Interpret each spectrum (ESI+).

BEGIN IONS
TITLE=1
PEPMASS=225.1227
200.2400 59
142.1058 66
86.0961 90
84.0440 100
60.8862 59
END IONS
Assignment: Tentative composition C11H17N2O3+. RT 3.2 min. CE 35.
Candidates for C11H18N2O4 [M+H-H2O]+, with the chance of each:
  Pyroglutamylleucine, CC(C)CC(NC(=O)C1CCC(=O)N1)C(=O)O, p=0.15
  other, p=0.85
Fragment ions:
  84.0440 C4H6NO+
  86.0961 C5H12N+

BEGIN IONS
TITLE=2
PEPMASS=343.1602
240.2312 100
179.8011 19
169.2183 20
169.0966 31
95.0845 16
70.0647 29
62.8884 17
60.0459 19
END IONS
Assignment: Tentative composition C14H23N4O6+. This scan alone may not settle the call. Much of the strong signal is not assigned to this ion. The spectrum may be mixed. RT 3.1 min. CE 35.

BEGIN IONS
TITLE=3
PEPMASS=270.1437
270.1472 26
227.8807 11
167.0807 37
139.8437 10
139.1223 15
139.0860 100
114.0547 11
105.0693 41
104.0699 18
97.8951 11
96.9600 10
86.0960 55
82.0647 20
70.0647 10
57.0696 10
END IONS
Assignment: Tentative composition C12H20N3O4+. RT 3.0 min. CE 35.
Fragment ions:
  57.0696 C4H9+
  70.0647 C4H8N+
  82.0647 C5H8N+
  86.0960 C5H12N+
  104.0699 C4H10NO2+
  105.0693 C8H9+
  114.0547 C5H8NO2+
  139.0860 C7H11N2O+
  139.1223 C8H15N2+
  167.0807 C8H11N2O2+

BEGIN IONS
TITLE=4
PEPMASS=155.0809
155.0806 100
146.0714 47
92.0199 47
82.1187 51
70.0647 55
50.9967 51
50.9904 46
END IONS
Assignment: Likely formula C7H10N2O2 ([M+H]+, ion C7H11N2O2+). Much of the strong signal is not assigned to this ion. RT 3.1 min. CE 35.

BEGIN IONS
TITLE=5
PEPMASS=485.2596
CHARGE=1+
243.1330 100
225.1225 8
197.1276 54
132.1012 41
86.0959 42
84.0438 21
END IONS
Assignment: Tentative composition C22H37N4O8+. Likely class: Carboxylic acids and derivatives. RT 3.2 min. CE 35.
Fragment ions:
  84.0438 C4H6NO+
  86.0959 C5H12N+
  132.1012 C6H14NO2+
  197.1276 C10H17N2O2+
  225.1225 C11H17N2O3+
  243.1330 C11H19N2O4+

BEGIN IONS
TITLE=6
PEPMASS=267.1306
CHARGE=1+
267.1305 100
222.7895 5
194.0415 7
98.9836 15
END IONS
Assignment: Tentative composition C11H20N2NaO4+. RT 3.0 min. CE 35.
Fragment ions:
  194.0415 C7H9NNaO4+ (loss of C4H11N)
  267.1305 precursor

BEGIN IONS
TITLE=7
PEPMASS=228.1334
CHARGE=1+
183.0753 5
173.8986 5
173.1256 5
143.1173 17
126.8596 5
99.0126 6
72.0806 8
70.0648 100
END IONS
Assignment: Tentative composition C10H18N3O3+. RT 3.0 min. CE 35.
Fragment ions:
  70.0648 C4H8N+
  72.0806 C4H10N+
  143.1173 C7H15N2O+ (loss of C3H3NO2)
  183.0753 C8H11N2O3+ (loss of C2H7N)

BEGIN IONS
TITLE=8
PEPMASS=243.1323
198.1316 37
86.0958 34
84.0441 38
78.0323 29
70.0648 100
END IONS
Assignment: Tentative composition C11H19N2O4+. This scan alone may not settle the call. RT 3.0 min. CE 35.
Fragment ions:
  70.0648 C4H8N+
  84.0441 C4H6NO+
  86.0958 C5H12N+

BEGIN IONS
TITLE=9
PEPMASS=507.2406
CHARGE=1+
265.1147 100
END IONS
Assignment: Tentative composition C22H36N4NaO8+. RT 3.1 min. CE 35.
Fragment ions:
  265.1147 C11H18N2NaO4+

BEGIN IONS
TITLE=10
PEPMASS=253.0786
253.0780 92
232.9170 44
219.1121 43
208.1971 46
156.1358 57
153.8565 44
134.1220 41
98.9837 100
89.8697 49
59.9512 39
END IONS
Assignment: Ion formula C9H14N2NaO5+; adduct and structure open. Another ion of the same compound would help confirm this. The spectrum may be mixed. RT 3.0 min. CE 35.

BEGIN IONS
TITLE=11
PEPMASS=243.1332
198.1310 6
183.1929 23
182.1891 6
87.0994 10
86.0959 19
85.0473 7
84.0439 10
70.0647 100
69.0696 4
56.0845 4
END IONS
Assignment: Tentative composition C11H19N2O4+. The spectrum may be mixed. RT 3.0 min. CE 35.
Fragment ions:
  69.0696 C5H9+
  70.0647 C4H8N+
  84.0439 C4H6NO+
  86.0959 C5H12N+

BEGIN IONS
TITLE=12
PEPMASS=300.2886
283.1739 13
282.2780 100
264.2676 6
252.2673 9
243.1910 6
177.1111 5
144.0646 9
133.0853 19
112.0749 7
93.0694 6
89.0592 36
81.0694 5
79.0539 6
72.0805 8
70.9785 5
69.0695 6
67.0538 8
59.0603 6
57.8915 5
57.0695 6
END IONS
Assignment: Likely formula C18H37NO2 ([M+H]+, ion C18H38NO2+). RT 2.9 min. CE 35.
Fragment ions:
  57.0695 C4H9+
  67.0538 C5H7+
  69.0695 C5H9+
  72.0805 C4H10N+
  79.0539 C6H7+
  81.0694 C6H9+
  93.0694 C7H9+
  112.0749 C6H10NO+
  252.2673 C17H34N+ (loss of CH4O2)
  264.2676 C18H34N+ (loss of 2 H2O)
  282.2780 C18H36NO+ (loss of H2O)

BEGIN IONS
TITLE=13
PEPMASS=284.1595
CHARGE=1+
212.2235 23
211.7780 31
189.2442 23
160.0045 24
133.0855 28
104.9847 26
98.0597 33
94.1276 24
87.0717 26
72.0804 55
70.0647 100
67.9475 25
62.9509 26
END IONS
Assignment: Tentative composition C13H22N3O4+. This scan alone may not settle the call. The spectrum may be mixed. RT 3.0 min. CE 35.

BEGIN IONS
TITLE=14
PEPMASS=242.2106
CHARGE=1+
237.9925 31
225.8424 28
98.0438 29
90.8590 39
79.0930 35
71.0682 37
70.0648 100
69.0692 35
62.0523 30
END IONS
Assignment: Likely formula C14H27NO2 ([M+H]+, ion C14H28NO2+). Much of the strong signal is not assigned to this ion. RT 3.0 min. CE 35.

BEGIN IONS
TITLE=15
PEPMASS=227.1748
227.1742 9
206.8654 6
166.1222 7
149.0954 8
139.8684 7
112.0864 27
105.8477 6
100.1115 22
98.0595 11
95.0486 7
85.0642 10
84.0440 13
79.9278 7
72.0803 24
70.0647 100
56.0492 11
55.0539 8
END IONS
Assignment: Likely formula C12H22N2O2 ([M+H]+, ion C12H23N2O2+). RT 3.0 min. CE 35.
Fragment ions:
  55.0539 C4H7+
  56.0492 C3H6N+
  70.0647 C4H8N+
  72.0803 C4H10N+
  84.0440 C4H6NO+
  85.0642 C5H9O+
  95.0486 C6H7O+
  98.0595 C5H8NO+
  100.1115 C6H14N+
  149.0954 C10H13O+ (loss of C2H10N2O)
  166.1222 C10H16NO+ (loss of C2H7NO)
  227.1742 precursor

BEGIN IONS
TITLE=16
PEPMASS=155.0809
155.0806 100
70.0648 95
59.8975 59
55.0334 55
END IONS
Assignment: Likely formula C7H10N2O2 ([M+H]+, ion C7H11N2O2+). RT 3.0 min. CE 35.

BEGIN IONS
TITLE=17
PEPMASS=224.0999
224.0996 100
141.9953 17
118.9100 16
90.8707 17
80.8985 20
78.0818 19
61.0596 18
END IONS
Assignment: Tentative composition C8H15N3NaO3+. Another ion of the same compound would help confirm this. Much of the strong signal is not assigned to this ion. RT 3.1 min. CE 35.

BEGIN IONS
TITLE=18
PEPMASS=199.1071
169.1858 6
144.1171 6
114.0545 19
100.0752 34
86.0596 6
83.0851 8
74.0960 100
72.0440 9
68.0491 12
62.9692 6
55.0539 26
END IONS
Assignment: Likely formula C9H14N2O3 ([M+H]+, ion C9H15N2O3+). The spectrum may be mixed. RT 3.0 min. CE 35.
Fragment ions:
  55.0539 C4H7+
  68.0491 C4H6N+
  72.0440 C3H6NO+
  74.0960 C4H12N+
  83.0851 C6H11+
  86.0596 C4H8NO+
  100.0752 C5H10NO+ (loss of C4H5NO2)
  114.0545 C5H8NO2+ (loss of C4H7NO)

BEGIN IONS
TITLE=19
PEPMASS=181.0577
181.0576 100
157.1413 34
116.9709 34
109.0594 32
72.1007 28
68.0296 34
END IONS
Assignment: Ion formula C6H10N2NaO3+; adduct and structure open. Another ion of the same compound would help confirm this. RT 3.2 min. CE 35.

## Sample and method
Source: Homo sapiens
MS platform: Obitrap ID-X Tribrid
This injection: material: tibial bone; time: 790 days post-mortem; clinical group: deceased body donor; method: HILIC, positive ESI, metabolomics; decomposition stage: Skeletonised
Data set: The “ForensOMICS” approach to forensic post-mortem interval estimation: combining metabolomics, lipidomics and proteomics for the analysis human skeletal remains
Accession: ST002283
